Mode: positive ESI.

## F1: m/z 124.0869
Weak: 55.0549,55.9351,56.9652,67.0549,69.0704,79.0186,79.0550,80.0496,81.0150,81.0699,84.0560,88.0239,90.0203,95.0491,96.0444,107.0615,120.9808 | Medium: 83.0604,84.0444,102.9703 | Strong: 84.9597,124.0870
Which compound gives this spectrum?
Best ion formula, uncertain: C6H10N3+. The call may need more than this one scan. Elutes at 3.6 min.

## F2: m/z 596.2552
Weak: 81.0700 [C6H9+],95.0854 [C7H11+],105.0698 [C8H9+],119.0855 [C9H11+],133.1013 [C10H13+],135.1168 [C10H15+],145.1013 [C11H13+],147.1168 [C11H15+],157.1010 [C12H13+],171.1167 [C13H15+],183.1169 [C14H15+],210.1360,228.1463,241.1586 [C17H21O+],241.1949 [C18H25+],464.2686,481.2811 | Medium: 107.0855 [C8H11+],159.1167 [C12H15+],185.1326 [C14H17+],199.1483 [C15H19+],208.0637 [C7H14NO4S+],211.1483 [C16H19+],213.1639 [C16H21+],225.1636 [C17H21+],227.1429 [C16H19O+],227.1780 [C17H23+],320.2446,338.2552,480.2778 | Strong: 126.0220 [C2H8NO3S+],209.1324 [C16H17+],319.2414 [C24H31+],337.2519 [C24H33O+],462.2671 [C22H40NO9+],463.2705
Best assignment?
Tentatively 3-Sulfocholyltaurine, CC(CCC(=O)NCCS(=O)(=O)O)C1CCC2C3C(O)CC4CC(OS(=O)(=O)O)CCC4(C)C3CC(O)C12C or a related isomer (C26H45NO10S2, [M+H]+). Likely class: Steroids and steroid derivatives. Elutes at 3.6 min.
Chance of each structure for C26H45NO10S2 [M+H]+: 3-Sulfocholyltaurine, CC(CCC(=O)NCCS(=O)(=O)O)C1CCC2C3C(O)CC4CC(OS(=O)(=O)O)CCC4(C)C3CC(O)C12C (0.40) | CC(CCC(=O)NCCS(=O)(=O)O)C1CCC2C3C(OS(=O)(=O)O)CC4CC(O)CCC4(C)C3CC(O)C12C (0.13) | CC(CCC(=O)NCCS(=O)(=O)O)C1CCC2C3C(OS(=O)(=O)O)C(O)C4CC(O)CCC4(C)C3CCC12C (0.06) | something else (0.41)

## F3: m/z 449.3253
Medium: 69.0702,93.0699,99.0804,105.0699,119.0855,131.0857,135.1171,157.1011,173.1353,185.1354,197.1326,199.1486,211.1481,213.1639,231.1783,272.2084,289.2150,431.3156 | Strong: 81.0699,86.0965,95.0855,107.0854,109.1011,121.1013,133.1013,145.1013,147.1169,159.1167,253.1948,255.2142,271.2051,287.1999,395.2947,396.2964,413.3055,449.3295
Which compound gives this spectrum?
Mass differences fit H2O to 431.3156, 2 H2O to 413.3055, 3 H2O to 395.2947. Low-mass fragments fit 159.1167 C12H15+, 157.1011 C12H13+, 147.1169 C11H15+, 145.1013 C11H13+, 135.1171 C10H15+, 133.1013 C10H13+, 131.0857 C10H11+, 121.1013 C9H13+, 119.0855 C9H11+, 109.1011 C8H13+, 107.0854 C8H11+, 105.0699 C8H9+, 95.0855 C7H11+, 93.0699 C7H9+, 86.0965 C5H12N+, 81.0699 C6H9+, 69.0702 C5H9+. Possible markers: 86.0965 (leucine or isoleucine immonium). Elutes at 3.4 min.

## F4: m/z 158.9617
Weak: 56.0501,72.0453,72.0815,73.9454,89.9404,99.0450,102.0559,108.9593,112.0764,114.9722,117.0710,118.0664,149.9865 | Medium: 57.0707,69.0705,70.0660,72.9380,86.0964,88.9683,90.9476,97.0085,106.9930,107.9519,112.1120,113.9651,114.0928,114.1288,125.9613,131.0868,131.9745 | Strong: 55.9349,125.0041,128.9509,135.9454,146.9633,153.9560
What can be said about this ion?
Likely inorganic or metal-containing ion. Elutes at 3.5 min.

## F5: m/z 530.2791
Weak: 70.0659 [C4H8N+],72.0816 [C4H10N+],91.0549,105.0698 [C8H9+],119.0869,121.1026,135.1188,147.1167 [C11H15+],157.1028,159.1188,161.1344,163.1131,185.1354 [C11H21S+],199.1508 [C12H23S+],201.1673 [C12H25S+],208.0668,209.1358 [C13H21S+],305.2307,323.2355 [C23H31O+],351.2375,447.3541,478.2641,494.2655 | Medium: 81.0700 [C6H9+],86.0973 [C5H12N+],93.0699 [C7H9+],95.0855 [C7H11+],107.0854 [C8H11+],109.1012 [C8H13+],133.1015 [C10H13+],145.1014 [C11H13+],388.2567,512.2673 [C26H42NO7S+],513.2714 | Strong: 126.0220 [C2H8NO3S+],387.2529 [C24H35O4+]
Identity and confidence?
Best ion formula, uncertain: C26H44NO8S+. Elutes at 3.4 min.

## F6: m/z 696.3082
Weak: 72.0816 [C4H10N+],120.0823,122.0975,136.0777,180.1041,267.1770,271.1462,273.1610,283.1478,333.1877 [C20H29O2S+],347.1953,374.1929,385.2200,386.1891,387.2005,388.2091,392.1977,405.2119,409.1615,420.2323,429.2130,450.1679 | Medium: 70.0653 [C4H8N+],86.0965 [C5H12N+],257.1650 [C16H21N2O+],299.1381,302.1573,346.1912,408.1582,448.2193,571.2200 [C28H35N4O7S+],572.2280,573.2359,696.3055 [C35H46N5O8S+ precursor] | Strong: 301.1537,447.2151
What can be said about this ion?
Ion C35H46N5O8S+, likely [M+H]+ of C35H45N5O8S; structure open. Likely class: Tetrapyrroles and derivatives. Elutes at 3.5 min.

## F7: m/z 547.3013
Medium: 70.0653 [C4H8N+],72.0816 [C4H10N+],81.0706 [C6H9+],86.0965 [C5H12N+],89.0606 [C4H9O2+],93.0707 [C7H9+],95.0865 [C7H11+],103.0400 [C4H7O3+],107.0859 [C8H11+],109.1013 [C8H13+],119.0871,120.0824,121.1027,145.1032,159.1187,161.1345,199.1493 [C15H19+],208.0671 [C10H12N2OS+•],209.1353 [C13H21S+],227.1464 [C13H23OS+],250.1216 [C17H16NO+],319.2414,337.2514,351.2387 [C17H35O7+],395.3021 [C20H43O7+],413.3046,424.3210 [C25H44O5+•],431.3165 [C24H47O4S+],448.2620,462.2657,476.2497 [C26H38NO5S+],494.2581 [C26H40NO6S+],513.2710 | Strong: 126.0220 [C2H8NO3S+],387.2528 [C24H35O4+],512.2686 [C26H42NO7S+]
Which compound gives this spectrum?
Best ion formula, uncertain: C26H47N2O8S+. Another ion of the same compound would help confirm this. Elutes at 3.4 min.

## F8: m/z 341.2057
Weak: 67.0548,69.0702 [C5H9+],79.0549,81.0701 [C6H9+],83.0861,93.0706,95.0865 [C7H11+],99.0813,105.0700 [C8H9+],107.0866,109.0660,109.1026,115.0594,119.0869,121.1025,123.0818,124.0760 [C7H10NO+],126.0921,132.1031,133.1029,137.0617,145.1032,157.1023,159.1189,161.1342,182.0951,295.2006 [C16H27N2O3+],297.1521,298.1842,315.1640 | Medium: 86.0964 [C5H12N+],183.1211 | Strong: 114.0551 [C5H8NO2+],182.1178 [C10H16NO2+]
Best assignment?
Ion C17H29N2O5+, likely [M+H]+ of C17H28N2O5; structure open. Likely class: Carboxylic acids and derivatives. A better scan would help confirm this. Elutes at 3.5 min.

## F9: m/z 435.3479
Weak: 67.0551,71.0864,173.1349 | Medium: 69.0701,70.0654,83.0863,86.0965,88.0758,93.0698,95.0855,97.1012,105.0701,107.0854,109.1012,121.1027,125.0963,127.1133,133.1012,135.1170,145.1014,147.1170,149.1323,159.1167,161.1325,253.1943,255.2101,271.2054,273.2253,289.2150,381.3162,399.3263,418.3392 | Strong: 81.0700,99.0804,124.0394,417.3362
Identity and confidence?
Mass differences fit H2O to 417.3362. Low-mass fragments fit 161.1325 C12H17+, 159.1167 C12H15+, 149.1323 C11H17+, 147.1170 C11H15+, 145.1014 C11H13+, 135.1170 C10H15+, 133.1012 C10H13+, 109.1012 C8H13+, 107.0854 C8H11+, 105.0701 C8H9+, 97.1012 C7H13+, 95.0855 C7H11+, 93.0698 C7H9+, 88.0758 C4H10NO+, 86.0965 C5H12N+, 83.0863 C6H11+, 81.0700 C6H9+, 71.0864 C5H11+, 70.0654 C4H8N+, 69.0701 C5H9+, 67.0551 C5H7+. Elutes at 3.5 min.

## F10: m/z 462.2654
Weak: 93.0698 [C7H9+],135.1169 [C10H15+],241.1948 [C18H25+] | Medium: 81.0699 [C6H9+],95.0855 [C7H11+],105.0698 [C8H9+],107.0855 [C8H11+],109.1011 [C8H13+],119.0856 [C9H11+],121.1013 [C9H13+],131.0856 [C10H11+],133.1012 [C10H13+],145.1012 [C11H13+],147.1170 [C11H15+],157.1010 [C12H13+],159.1167 [C12H15+],161.1326 [C12H17+],171.1170 [C13H15+],173.1326 [C13H17+],183.1170 [C14H15+],185.1328 [C14H17+],199.1483 [C15H19+],208.0639 [C7H14NO4S+],211.1482 [C16H19+],213.1638 [C16H21+],225.1641 [C17H21+],227.1431 [C16H19O+],227.1826 [C14H27S+],320.2443,338.1616,338.2549 | Strong: 126.0220 [C2H8NO3S+],209.1325 [C16H17+],319.2415 [C24H31+],337.2519 [C24H33O+],462.2680 [C26H40NO4S+ precursor]
Which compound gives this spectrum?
Best ion formula, uncertain: C26H40NO4S+. Elutes at 3.5 min.

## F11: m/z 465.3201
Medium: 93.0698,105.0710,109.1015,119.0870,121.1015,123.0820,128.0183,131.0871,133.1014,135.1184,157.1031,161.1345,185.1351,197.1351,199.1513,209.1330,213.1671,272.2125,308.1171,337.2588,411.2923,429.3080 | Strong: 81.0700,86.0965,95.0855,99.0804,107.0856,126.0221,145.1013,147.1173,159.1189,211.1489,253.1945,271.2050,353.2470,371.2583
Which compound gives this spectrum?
Low-mass fragments fit 147.1173 C11H15+, 145.1013 C11H13+, 133.1014 C10H13+, 121.1015 C9H13+, 109.1015 C8H13+, 107.0856 C8H11+, 105.0710 C8H9+, 95.0855 C7H11+, 93.0698 C7H9+, 86.0965 C5H12N+, 81.0700 C6H9+. Possible markers: 86.0965 (leucine or isoleucine immonium). Elutes at 3.4 min.

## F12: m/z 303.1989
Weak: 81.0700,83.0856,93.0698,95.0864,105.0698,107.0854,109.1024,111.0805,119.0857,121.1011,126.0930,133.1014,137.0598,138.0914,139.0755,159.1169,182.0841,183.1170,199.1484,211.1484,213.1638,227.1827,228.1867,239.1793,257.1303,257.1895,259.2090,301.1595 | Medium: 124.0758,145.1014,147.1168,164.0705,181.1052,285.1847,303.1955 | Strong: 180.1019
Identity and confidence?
Low-mass fragments fit 95.0864 C7H11+, 81.0700 C6H9+. Elutes at 3.5 min.

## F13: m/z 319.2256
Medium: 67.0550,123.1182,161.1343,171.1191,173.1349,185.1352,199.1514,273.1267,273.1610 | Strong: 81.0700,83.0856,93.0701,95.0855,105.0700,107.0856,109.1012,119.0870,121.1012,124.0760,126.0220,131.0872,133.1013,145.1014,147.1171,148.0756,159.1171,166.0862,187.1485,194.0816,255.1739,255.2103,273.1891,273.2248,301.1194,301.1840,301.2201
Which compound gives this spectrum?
Composition C20H31O3+; not identified further. Elutes at 3.4 min.

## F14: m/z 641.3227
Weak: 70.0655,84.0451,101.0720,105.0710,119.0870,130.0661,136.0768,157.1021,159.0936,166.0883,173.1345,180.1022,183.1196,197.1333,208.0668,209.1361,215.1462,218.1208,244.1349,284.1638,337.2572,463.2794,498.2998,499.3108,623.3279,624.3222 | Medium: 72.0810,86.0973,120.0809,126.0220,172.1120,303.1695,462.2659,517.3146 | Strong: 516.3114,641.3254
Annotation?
Low-mass fragments fit 172.1120 C12H14N+, 157.1021 C12H13+, 136.0768 C8H10NO+, 130.0661 C9H8N+, 120.0809 C8H10N+, 105.0710 C8H9+, 101.0720 C4H9N2O+, 86.0973 C5H12N+, 84.0451 C4H6NO+, 72.0810 C4H10N+, 70.0655 C4H8N+. Possible markers: 120.0809 (phenylalanine immonium), 86.0973 (leucine or isoleucine immonium), 70.0655 (proline immonium). Elutes at 3.4 min.

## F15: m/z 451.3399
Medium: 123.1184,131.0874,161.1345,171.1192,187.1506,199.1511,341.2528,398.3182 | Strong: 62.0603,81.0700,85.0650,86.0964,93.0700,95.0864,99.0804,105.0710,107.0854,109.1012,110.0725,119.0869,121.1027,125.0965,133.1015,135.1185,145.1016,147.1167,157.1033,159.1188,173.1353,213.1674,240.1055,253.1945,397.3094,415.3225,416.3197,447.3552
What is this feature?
Mass differences fit 3 H2O to 397.3094. Low-mass fragments fit 147.1167 C11H15+, 145.1016 C11H13+, 133.1015 C10H13+, 109.1012 C8H13+, 107.0854 C8H11+, 105.0710 C8H9+, 95.0864 C7H11+, 93.0700 C7H9+, 86.0964 C5H12N+, 81.0700 C6H9+, 62.0603 C2H8NO+. Possible markers: 86.0964 (leucine or isoleucine immonium). Elutes at 3.6 min.

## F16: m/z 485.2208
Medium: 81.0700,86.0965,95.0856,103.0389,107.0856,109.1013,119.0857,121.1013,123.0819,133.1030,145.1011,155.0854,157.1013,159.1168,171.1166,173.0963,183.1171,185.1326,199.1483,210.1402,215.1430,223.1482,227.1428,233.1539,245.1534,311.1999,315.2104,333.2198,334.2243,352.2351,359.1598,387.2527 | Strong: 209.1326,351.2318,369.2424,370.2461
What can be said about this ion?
Low-mass fragments fit 171.1166 C13H15+, 159.1168 C12H15+, 157.1013 C12H13+, 155.0854 C12H11+, 145.1011 C11H13+, 121.1013 C9H13+, 119.0857 C9H11+, 109.1013 C8H13+, 107.0856 C8H11+, 103.0389 C4H7O3+, 95.0856 C7H11+, 86.0965 C5H12N+, 81.0700 C6H9+. Elutes at 3.5 min.

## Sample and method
Species: Mus musculus
Acquired on: Q-Exactive
Preparation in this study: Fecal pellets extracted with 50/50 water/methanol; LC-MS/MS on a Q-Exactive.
Genotype: LDLR knockout
Material: feces
Cage: 1
Treatment: intermittent hypoxia (IHH)
Extract: 50/50 water/methanol
Setting: In chamber
Latitude and longitude as deposited: 32.84 N, 117.26 W
Time: collection 13
Medium: high-fat diet
Dose: 8 weeks
Dataset: Mouse Fecal Metabolites
Tags: Mouse, Fecal, Feces
